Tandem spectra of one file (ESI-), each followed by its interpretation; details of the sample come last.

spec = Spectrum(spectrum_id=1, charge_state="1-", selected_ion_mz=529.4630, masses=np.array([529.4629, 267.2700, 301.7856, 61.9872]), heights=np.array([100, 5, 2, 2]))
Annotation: Best ion formula, uncertain: C35H61O3-. Eluted at 501 s. CE 40.
Peak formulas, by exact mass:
m/z 267.2700 C18H35O-
m/z 529.4629 precursor

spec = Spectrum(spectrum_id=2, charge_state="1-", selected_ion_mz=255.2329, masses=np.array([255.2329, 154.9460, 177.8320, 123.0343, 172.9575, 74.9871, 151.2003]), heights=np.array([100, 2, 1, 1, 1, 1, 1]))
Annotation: Best ion formula, uncertain: C16H31O2-. Eluted at 501 s. CE 40.

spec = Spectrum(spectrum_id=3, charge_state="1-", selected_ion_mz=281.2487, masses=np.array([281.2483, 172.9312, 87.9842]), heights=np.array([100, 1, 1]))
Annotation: Best ion formula, uncertain: C18H33O2-. A better scan would help confirm this. Eluted at 501 s. CE 40.

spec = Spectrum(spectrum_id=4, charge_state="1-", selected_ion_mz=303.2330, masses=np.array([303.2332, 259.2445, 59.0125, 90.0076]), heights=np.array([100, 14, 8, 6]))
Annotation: The ion is C20H31O2-. A better scan would help confirm this. Eluted at 502 s. CE 40.

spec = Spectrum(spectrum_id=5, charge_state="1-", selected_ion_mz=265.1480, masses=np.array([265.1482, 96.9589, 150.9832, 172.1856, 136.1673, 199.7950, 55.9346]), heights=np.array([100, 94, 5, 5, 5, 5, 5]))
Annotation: Best ion formula, uncertain: C12H25O4S-. Eluted at 502 s. CE 40.

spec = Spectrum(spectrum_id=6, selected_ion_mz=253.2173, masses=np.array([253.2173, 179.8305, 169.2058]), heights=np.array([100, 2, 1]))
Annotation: Best ion formula, uncertain: C16H29O2-. A better scan would help confirm this. Eluted at 503 s. CE 40.

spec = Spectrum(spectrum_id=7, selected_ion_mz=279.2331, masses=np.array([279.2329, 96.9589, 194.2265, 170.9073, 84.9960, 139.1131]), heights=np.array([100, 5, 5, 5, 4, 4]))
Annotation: Best ion formula, uncertain: C18H31O2-. Eluted at 503 s. CE 40.

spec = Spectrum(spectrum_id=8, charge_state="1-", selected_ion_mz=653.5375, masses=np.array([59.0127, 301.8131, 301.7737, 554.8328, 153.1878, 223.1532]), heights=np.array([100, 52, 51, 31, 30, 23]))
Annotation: Likely inorganic or metal-containing ion. A better scan would help confirm this. Eluted at 504 s. CE 40.

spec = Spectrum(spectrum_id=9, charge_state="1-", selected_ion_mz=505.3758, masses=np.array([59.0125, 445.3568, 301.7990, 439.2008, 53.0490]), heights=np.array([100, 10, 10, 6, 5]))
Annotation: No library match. Ranked ion formulas (unconfirmed): C28H49N4O4- (62% of fragment height). Eluted at 504 s. CE 40.

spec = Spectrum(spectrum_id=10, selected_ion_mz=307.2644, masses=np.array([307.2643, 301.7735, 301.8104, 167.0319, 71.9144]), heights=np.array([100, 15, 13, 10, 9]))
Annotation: Best ion formula, uncertain: C20H35O2-. Possibly formed in the source. Eluted at 504 s. CE 40.

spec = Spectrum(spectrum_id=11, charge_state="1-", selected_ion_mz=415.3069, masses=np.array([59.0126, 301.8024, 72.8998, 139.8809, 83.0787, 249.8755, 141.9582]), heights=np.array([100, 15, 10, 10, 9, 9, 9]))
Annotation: Best ion formula, uncertain: C23H43O6-. A better scan would help confirm this. Eluted at 504 s. CE 40.

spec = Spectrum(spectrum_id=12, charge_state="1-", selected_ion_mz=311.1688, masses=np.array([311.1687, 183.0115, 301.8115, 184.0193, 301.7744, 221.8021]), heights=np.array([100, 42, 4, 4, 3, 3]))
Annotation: C17H27O3S-; most likely C17H28O3S as [M-H]-. No structure assigned. Eluted at 504 s. CE 40.
Peak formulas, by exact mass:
m/z 183.0115 C8H7O3S-
m/z 311.1687 precursor
Possible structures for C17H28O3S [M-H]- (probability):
4-undecan-3-ylbenzenesulfonic acid, CCCCCCCCC(CC)c1ccc(S(=O)(=O)O)cc1 (0.26)
4-undecylbenzenesulfonic acid, CCCCCCCCCCCc1ccc(S(=O)(=O)O)cc1 (0.13)
C11-LAS, CCCCCCC(CCCC)c1ccc(S(=O)(=O)O)cc1 (0.06)
4-undecan-2-ylbenzenesulfonic acid, CCCCCCCCCC(C)c1ccc(S(=O)(=O)O)cc1 (0.03)
something else (0.52)

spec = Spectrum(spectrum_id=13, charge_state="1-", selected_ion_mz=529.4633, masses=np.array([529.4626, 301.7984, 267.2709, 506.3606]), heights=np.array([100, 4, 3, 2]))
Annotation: Best ion formula, uncertain: C35H61O3-. A better scan would help confirm this. Eluted at 505 s. CE 40.

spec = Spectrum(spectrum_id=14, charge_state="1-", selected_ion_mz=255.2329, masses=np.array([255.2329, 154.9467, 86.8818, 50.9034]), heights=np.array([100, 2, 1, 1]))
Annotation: Best ion formula, uncertain: C16H31O2-. Eluted at 505 s. CE 40.

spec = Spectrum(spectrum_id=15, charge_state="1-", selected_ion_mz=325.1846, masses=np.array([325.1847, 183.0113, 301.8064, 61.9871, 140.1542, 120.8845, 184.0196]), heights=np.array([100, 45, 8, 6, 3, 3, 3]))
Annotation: The ion is C18H29O3S-. A better scan would help confirm this. Eluted at 505 s. CE 40.
Peak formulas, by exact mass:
m/z 183.0113 C8H7O3S-
m/z 325.1847 precursor

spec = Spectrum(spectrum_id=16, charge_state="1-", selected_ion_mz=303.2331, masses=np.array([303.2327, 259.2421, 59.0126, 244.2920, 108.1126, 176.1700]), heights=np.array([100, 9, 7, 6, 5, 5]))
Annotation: C20H31O2-; most likely C20H32O2 as [M-H]-. No structure assigned. Eluted at 506 s. CE 40.

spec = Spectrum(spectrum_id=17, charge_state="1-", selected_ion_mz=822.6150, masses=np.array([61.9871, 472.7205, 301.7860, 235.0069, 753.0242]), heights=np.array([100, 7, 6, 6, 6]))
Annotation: Best ion formula, uncertain: C45H90ClNO7P-. This ion alone may not settle the call. Eluted at 507 s. CE 40.

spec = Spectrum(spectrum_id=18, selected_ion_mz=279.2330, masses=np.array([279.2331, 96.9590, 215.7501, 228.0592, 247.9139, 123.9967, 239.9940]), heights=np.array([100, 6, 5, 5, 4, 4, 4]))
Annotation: Best ion formula, uncertain: C18H31O2-. Eluted at 508 s. CE 40.

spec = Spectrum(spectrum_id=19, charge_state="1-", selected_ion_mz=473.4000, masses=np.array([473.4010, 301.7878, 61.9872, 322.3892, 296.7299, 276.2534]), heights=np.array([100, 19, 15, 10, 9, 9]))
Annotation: Best ion formula, uncertain: C31H53O3-. Eluted at 508 s. CE 40.

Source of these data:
Acquired on: Thermo Q Exactive HF hybrid Orbitrap
Study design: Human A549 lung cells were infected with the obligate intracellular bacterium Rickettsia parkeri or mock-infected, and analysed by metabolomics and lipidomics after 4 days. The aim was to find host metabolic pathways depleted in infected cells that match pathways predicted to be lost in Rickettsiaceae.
Run type: blank
Project: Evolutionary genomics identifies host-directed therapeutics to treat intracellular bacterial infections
